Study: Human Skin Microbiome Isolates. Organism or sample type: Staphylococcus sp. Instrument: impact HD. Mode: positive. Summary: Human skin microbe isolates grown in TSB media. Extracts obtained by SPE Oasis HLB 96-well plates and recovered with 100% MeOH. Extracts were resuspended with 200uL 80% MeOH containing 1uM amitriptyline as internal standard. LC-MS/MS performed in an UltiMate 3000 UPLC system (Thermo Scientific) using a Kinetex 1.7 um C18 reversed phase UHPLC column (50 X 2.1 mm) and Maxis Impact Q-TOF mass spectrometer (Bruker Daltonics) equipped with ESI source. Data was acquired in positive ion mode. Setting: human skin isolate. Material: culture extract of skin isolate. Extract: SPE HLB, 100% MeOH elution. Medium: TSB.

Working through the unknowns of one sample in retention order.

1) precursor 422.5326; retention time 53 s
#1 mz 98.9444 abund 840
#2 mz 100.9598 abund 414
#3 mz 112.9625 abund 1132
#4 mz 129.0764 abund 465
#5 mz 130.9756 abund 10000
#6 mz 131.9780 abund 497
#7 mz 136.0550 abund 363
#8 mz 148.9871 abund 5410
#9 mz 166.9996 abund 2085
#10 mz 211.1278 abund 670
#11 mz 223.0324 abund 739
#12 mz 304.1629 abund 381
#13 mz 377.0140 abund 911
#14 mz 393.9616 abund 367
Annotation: Reads as inorganic or metal-containing ion. (p = 0.80)

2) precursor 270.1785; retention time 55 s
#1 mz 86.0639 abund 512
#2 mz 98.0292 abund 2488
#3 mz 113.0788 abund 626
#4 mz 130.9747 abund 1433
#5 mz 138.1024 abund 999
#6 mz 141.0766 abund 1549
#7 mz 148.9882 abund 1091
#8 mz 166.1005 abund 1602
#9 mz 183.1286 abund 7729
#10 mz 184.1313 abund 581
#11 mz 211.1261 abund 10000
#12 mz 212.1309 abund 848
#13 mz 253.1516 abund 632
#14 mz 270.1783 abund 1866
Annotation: Formula: undetermined. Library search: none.

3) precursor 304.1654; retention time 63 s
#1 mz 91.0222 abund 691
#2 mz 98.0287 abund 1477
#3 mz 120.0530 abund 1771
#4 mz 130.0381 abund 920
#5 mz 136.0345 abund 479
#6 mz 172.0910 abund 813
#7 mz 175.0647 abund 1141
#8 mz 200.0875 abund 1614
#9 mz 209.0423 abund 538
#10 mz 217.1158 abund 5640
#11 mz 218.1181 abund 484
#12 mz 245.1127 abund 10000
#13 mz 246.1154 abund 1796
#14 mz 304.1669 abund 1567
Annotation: Probably not a sample metabolite as such: magnesium adduct ion, MgC14H29O3Cl+. (p = 0.91)

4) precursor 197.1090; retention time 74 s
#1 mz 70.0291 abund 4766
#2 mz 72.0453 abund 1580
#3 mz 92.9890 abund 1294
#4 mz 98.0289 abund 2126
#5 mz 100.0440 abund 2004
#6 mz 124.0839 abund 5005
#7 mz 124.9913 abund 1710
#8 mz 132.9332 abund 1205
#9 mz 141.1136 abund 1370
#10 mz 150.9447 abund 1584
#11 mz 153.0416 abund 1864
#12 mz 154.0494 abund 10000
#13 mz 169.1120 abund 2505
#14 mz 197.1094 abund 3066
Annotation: Formula: undetermined. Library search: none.

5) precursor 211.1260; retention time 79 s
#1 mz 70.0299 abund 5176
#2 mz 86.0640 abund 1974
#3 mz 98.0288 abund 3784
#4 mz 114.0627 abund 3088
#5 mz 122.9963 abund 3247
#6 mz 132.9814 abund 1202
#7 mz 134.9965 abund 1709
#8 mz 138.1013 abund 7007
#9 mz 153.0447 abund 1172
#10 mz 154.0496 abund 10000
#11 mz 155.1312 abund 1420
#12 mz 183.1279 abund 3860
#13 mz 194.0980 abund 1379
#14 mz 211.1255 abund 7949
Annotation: Precursor loses NH3 to 194.0980. Formula: undetermined. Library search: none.

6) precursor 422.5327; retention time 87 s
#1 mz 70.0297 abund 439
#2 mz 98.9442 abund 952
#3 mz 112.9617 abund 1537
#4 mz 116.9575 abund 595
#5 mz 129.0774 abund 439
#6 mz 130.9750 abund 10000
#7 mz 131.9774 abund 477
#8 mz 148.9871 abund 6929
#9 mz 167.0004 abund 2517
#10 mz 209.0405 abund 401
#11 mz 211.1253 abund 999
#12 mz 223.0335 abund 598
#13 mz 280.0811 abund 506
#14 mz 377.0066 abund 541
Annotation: Reads as inorganic or metal-containing ion. (p = 0.80)

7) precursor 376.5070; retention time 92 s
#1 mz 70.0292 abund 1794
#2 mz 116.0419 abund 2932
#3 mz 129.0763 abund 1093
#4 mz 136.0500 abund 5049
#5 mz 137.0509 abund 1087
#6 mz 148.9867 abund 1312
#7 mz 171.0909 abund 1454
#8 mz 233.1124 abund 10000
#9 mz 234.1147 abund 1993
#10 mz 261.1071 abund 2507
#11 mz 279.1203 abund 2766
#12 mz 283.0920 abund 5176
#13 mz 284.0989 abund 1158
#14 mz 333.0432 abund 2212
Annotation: Reads as inorganic or metal-containing ion. A better scan would help confirm this. (p = 0.78)

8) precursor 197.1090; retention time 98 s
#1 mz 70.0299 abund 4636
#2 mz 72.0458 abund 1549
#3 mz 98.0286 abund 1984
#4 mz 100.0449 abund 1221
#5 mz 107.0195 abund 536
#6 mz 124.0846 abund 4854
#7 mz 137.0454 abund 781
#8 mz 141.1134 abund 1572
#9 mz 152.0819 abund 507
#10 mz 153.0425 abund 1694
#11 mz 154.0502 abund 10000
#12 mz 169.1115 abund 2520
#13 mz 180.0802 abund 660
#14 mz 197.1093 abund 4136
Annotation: Formula: undetermined. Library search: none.

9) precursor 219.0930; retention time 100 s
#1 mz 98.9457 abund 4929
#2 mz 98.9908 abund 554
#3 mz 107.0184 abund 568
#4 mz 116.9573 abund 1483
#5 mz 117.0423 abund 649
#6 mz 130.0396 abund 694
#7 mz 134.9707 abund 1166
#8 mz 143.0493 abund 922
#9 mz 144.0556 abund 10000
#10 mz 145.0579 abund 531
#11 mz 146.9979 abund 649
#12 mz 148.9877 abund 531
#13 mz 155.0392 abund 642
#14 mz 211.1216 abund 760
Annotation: Reads as inorganic or metal-containing ion. A better scan would help confirm this. (p = 0.78)

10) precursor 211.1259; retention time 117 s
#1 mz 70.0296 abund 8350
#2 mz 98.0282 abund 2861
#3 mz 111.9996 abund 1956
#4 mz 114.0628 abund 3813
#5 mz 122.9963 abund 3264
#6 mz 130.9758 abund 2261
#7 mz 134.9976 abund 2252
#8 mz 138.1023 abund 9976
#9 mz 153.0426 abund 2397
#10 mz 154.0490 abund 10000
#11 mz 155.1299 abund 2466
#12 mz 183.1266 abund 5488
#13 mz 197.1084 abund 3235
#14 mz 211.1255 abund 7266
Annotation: Formula: undetermined. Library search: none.

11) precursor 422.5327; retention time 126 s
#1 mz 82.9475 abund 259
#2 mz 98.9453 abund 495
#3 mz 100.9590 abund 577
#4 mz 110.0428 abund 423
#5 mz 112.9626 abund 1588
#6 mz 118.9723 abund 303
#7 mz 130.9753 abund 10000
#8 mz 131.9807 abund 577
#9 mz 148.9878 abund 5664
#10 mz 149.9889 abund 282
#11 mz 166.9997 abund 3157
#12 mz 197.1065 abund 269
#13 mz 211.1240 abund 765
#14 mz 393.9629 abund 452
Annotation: Reads as inorganic or metal-containing ion. (p = 0.80)

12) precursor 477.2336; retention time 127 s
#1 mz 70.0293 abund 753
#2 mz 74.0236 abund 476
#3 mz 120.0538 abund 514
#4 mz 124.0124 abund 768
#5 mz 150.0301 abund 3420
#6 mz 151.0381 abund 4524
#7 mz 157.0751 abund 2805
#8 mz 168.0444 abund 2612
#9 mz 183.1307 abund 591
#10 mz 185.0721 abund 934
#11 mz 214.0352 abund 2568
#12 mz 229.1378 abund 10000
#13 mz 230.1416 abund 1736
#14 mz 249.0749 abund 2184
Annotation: Small ions: 150.0301 C6H4N3O2+, 70.0293 C3H4NO+. Formula: undetermined. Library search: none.

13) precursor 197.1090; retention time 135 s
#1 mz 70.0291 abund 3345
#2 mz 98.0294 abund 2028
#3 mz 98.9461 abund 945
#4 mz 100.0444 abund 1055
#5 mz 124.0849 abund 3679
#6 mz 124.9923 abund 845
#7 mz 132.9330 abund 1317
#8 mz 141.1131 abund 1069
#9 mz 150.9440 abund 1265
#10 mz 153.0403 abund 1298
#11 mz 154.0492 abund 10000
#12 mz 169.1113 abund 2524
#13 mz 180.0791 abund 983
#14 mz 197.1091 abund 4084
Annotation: Formula: undetermined. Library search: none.

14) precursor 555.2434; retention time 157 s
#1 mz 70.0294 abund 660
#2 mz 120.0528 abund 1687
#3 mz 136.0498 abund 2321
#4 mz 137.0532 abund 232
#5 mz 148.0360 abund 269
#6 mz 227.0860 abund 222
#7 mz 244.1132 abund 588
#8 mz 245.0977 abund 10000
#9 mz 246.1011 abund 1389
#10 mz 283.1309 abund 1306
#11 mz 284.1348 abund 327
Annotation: Candidate ion formulas, none certain: C26H36N4NaO8+ (score 0.09, explains 86%). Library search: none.

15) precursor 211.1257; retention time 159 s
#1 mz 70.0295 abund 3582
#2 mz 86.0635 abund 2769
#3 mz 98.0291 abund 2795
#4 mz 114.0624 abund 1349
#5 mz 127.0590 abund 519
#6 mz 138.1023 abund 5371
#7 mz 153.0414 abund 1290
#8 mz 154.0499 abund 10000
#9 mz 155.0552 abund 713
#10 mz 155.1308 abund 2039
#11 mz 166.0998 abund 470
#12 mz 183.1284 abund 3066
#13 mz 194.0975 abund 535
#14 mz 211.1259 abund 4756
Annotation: Formula: undetermined. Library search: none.

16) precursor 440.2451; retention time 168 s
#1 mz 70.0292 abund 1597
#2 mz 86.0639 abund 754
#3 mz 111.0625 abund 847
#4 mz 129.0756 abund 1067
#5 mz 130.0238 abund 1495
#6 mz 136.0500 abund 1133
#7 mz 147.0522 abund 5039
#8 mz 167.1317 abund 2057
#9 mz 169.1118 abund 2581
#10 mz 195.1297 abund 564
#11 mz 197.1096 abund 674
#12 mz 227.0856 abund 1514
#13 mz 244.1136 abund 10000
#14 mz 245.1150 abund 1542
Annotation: Small ions: 136.0500 C6H6N3O+, 70.0292 C3H4NO+. Formula: undetermined. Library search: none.

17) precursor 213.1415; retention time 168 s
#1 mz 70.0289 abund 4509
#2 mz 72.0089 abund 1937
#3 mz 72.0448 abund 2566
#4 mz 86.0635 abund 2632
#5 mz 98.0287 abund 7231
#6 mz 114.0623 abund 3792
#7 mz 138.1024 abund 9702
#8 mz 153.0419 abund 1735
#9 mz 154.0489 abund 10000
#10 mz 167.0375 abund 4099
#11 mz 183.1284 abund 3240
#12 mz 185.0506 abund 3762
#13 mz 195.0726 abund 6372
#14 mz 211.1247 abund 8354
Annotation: Formula: undetermined. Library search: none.

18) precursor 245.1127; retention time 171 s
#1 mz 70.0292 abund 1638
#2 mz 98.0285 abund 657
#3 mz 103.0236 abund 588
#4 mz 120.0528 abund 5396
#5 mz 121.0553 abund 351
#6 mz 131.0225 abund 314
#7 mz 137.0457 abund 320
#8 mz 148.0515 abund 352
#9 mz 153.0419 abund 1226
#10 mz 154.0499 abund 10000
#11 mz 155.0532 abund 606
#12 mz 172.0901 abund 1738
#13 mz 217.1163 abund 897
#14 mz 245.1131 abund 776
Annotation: Precursor loses C3H9NO2 to 154.0499. Small ions: 154.0499 C7H8NO3+, 70.0292 C3H4NO+. Formula: undetermined. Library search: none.

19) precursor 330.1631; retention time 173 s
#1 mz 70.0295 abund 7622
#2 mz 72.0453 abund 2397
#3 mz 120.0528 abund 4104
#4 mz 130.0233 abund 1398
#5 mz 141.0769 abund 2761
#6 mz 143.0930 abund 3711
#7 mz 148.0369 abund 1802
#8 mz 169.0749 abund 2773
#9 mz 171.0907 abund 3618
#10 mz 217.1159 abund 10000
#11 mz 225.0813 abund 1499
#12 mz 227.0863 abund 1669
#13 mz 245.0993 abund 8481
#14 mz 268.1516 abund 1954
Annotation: Small ions: 141.0769 C5H9N4O+. Formula: undetermined. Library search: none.

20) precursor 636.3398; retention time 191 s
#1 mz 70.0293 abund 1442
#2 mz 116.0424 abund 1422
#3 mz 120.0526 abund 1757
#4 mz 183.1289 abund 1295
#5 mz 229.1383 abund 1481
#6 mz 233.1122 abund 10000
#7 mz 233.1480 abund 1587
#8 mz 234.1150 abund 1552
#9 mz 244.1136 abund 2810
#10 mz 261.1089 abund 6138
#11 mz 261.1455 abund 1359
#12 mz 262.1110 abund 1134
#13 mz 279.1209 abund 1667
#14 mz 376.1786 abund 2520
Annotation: Small ions: 70.0293 C3H4NO+. Formula: undetermined. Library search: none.

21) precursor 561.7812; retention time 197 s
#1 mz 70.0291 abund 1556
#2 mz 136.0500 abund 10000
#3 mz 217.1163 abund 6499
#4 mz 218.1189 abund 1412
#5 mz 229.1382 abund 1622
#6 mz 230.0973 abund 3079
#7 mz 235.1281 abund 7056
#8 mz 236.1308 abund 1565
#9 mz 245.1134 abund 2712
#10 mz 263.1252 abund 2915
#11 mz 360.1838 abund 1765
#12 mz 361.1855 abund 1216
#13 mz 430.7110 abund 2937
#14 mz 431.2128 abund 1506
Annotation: Small ions: 136.0500 C6H6N3O+, 70.0291 C3H4NO+. Formula: undetermined. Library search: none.

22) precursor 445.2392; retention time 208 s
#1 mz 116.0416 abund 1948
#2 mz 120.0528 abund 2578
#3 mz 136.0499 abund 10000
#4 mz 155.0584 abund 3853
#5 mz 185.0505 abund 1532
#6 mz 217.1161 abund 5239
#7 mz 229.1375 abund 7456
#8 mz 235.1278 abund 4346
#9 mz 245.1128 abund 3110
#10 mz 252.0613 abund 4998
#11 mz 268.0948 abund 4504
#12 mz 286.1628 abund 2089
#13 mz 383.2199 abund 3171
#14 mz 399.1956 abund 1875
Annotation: Probably not a sample metabolite as such: magnesium adduct ion, MgC17H38N2O8Na+. (p = 0.53)

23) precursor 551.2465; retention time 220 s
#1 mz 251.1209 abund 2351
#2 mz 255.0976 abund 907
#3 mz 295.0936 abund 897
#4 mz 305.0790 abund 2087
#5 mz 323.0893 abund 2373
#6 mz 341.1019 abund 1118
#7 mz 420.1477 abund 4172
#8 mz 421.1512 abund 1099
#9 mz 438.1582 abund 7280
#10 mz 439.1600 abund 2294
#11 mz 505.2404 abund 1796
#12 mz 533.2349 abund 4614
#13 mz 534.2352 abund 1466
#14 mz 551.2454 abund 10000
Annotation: Precursor loses H2O to 533.2349, CH2O2 to 505.2404. Formula: undetermined. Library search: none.

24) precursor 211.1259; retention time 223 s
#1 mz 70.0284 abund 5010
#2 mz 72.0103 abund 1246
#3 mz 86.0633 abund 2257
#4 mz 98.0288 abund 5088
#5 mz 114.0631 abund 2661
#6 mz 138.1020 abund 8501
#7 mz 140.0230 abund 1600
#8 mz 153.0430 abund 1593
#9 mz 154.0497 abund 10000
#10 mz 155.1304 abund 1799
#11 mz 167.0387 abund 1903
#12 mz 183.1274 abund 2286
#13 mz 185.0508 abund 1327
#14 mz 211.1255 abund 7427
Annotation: Formula: undetermined. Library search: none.

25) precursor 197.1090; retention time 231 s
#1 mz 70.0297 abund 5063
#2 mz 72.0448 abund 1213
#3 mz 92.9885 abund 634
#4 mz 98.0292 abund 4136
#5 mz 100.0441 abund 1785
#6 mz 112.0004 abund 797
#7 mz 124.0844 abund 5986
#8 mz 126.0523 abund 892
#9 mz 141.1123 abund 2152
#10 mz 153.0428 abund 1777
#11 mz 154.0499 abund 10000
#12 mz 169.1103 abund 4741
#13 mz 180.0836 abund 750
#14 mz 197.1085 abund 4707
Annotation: Formula: undetermined. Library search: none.

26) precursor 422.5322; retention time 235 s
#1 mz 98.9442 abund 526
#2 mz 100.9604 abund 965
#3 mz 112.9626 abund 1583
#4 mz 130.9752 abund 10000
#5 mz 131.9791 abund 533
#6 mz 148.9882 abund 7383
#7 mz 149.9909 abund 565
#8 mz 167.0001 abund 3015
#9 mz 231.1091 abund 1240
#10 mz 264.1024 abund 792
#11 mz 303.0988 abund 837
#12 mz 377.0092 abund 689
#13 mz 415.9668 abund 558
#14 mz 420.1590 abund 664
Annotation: Reads as inorganic or metal-containing ion. (p = 0.80)

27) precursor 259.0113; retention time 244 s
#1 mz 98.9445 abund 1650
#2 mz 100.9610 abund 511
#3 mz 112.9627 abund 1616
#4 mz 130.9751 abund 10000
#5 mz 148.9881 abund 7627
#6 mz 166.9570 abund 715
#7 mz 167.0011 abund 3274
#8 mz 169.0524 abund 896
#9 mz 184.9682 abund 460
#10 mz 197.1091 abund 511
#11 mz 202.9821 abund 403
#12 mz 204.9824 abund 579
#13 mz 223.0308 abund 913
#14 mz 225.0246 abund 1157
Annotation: Reads as inorganic or metal-containing ion. A better scan would help confirm this. (p = 0.76)

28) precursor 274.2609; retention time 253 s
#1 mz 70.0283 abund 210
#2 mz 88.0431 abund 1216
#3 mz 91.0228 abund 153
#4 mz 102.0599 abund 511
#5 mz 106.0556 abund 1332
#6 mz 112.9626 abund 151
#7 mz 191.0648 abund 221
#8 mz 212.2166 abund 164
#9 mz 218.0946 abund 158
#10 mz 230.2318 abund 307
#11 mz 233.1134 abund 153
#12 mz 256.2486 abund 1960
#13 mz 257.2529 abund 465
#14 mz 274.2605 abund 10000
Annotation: Precursor loses H2O to 256.2486. Small ions: 70.0283 C3H4NO+. Formula: undetermined. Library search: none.

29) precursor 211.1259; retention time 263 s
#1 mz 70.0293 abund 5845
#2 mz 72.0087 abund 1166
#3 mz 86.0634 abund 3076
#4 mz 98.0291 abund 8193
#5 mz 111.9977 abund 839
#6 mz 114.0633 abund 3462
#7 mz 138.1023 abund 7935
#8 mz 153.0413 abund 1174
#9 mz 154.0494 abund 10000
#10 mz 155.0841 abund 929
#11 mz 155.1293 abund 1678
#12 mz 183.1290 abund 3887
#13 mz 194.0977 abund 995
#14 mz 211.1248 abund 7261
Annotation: Formula: undetermined. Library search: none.
